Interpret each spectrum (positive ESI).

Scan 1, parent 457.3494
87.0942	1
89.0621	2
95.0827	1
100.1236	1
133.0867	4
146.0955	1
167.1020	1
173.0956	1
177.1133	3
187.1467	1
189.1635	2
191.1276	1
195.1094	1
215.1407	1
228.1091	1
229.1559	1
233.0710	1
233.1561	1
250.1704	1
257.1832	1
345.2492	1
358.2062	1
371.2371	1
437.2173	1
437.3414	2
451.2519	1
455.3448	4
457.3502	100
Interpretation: Precursor loses HF to 437.3414. Low-mass fragments fit 146.0955 C10H12N+. No confident formula. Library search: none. RT 6.7 min.

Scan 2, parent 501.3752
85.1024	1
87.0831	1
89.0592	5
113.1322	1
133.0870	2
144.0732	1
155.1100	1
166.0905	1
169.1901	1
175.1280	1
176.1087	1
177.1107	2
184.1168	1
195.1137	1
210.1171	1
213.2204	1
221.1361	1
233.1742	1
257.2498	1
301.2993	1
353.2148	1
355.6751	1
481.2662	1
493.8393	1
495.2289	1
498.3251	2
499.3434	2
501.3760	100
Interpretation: Ion formula probably C26H54NaO7+. RT 6.7 min.

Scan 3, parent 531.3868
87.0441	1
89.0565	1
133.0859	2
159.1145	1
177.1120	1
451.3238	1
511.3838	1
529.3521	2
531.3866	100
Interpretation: Ion formula probably C27H56NaO8+. This scan alone may not settle the call. RT 6.7 min.
Assigned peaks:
  87.0441 = C4H7O2+
  451.3238 = C23H47O8+
  531.3866 = C27H56NaO8+ precursor
Ranked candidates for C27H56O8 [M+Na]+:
  CCCCCCCCCCCCCOCCOCCOCCOCCOCCOCCOCCO, p=0.29
  something else, p=0.71
